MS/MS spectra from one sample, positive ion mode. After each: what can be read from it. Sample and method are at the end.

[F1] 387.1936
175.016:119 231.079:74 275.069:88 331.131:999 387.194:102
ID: Best ion formula, uncertain: C22H23N6O+. Another ion of the same compound would help confirm this. Retention time: 275 s.

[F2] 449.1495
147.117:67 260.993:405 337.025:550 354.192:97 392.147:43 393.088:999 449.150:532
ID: Mass differences fit C4H8 to 393.088. Small ions: 147.117 C11H15+. Retention time: 284 s.

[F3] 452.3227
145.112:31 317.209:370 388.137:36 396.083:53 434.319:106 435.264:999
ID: The ion is C22H46NO8+. A better scan would help confirm this. Much of the strong signal is not assigned to this ion. Retention time: 295 s.

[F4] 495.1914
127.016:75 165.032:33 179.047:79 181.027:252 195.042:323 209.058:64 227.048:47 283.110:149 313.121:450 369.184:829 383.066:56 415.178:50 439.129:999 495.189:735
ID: Formula candidates: C21H37O9P2+ (score 0.23, explains 100%). Mass differences fit C4H8 to 439.129. Retention time: 232 s.

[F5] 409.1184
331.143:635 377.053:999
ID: Reads as metal adduct ion. A better scan would help confirm this. Retention time: 256 s.

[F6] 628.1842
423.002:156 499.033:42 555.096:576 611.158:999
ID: Formula candidates: C34H30NO11+ (score 0.32, explains 96%); C27H34NO16+ (score 0.24, explains 96%). Mass differences fit NH3 to 611.158. Retention time: 245 s.

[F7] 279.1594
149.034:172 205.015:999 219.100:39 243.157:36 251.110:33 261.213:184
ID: The ion is C16H23O4+. A better scan would help confirm this. Much of the strong signal is not assigned to this ion. Retention time: 273 s.

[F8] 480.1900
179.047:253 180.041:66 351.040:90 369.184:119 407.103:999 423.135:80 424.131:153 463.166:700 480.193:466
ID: Formula candidates: C29H26N3O4+ (score 0.27, explains 86%); C27H27N3NaO4+ (score 0.21, explains 86%). Mass differences fit NH3 to 463.166. Retention time: 261 s.

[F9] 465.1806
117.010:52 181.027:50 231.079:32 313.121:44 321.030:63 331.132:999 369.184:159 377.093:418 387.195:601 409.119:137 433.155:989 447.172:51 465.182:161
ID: Mass differences fit CH4O to 433.155, C4H8 to 409.119. Retention time: 264 s.

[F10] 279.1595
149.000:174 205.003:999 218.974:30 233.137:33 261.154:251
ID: The ion is C16H23O4+. A better scan would help confirm this. Much of the strong signal is not assigned to this ion. Retention time: 248 s.

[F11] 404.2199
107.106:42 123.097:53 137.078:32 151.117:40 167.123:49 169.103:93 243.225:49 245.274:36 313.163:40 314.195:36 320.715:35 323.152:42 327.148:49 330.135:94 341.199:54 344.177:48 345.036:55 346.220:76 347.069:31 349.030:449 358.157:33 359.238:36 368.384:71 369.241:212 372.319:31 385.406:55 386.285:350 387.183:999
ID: Best ion formula, uncertain: C22H26N7O+. A better scan would help confirm this. Retention time: 274 s.

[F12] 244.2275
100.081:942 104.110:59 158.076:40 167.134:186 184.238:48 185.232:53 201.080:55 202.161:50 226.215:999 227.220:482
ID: The ion is C14H30NO2+. Retention time: 248 s.

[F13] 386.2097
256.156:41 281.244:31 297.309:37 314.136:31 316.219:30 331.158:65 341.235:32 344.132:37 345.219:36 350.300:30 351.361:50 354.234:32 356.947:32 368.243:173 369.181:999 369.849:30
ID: Formula candidates: C19H33NO5P+ (score 0.34, explains 36%); C21H28N3O4+ (score 0.22, explains 29%). Retention time: 290 s.

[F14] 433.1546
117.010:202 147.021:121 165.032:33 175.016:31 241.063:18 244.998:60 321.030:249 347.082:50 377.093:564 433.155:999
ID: Fragments: 377.093 C15H23O7P2+, 321.030 C11H15O7P2+, 244.998 C5H11O7P2+, 147.021 C5H8O3P+. Best ion formula, uncertain: C19H31O7P2+. Retention time: 256 s.
Chance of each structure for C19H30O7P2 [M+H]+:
0.16 CC(C)(C)c1ccc(OP2(=O)OCC3(COP(=O)(O)C3)CO2)c(C(C)(C)C)c1 (in silico)
0.84 something else

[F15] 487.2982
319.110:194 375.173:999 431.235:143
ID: Peaks explained: 431.235 C25H36O4P+, 375.173 C21H28O4P+, 319.110 C17H20O4P+. Tentatively CC(C)(C)c1cc2c(c(C(C)(C)C)c1)OP(=O)(O)Oc1c(cc(C(C)(C)C)cc1C(C)(C)C)C2 (C29H43O4P, [M+H]+). Likely class: Organic phosphoric acids and derivatives. Retention time: 296 s.
Chance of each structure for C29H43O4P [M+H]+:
0.54 CC(C)(C)c1cc2c(c(C(C)(C)C)c1)OP(=O)(O)Oc1c(cc(C(C)(C)C)cc1C(C)(C)C)C2
0.04 CC(C)(C)c1ccc2c(C(C)(C)C)c1Cc1c(C(C)(C)C)ccc(c1C(C)(C)C)OP(=O)(O)O2
0.04 COP1(=O)Oc2c(cc(C(C)(C)C)cc2C(C)(C)C)-c2cc(C(C)(C)C)cc(C(C)(C)C)c2O1
0.04 CC(C)(C)c1cc2c(c(C(C)(C)C)c1)Cc1c(cc(C(C)(C)C)cc1C(C)(C)C)OP(=O)(O)O2
0.34 something else

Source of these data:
Mass spectrometer: LTQ Velos ETD
Method: LC-MS/MS lipidomics, positive mode
Run type: pooled QC
Dataset: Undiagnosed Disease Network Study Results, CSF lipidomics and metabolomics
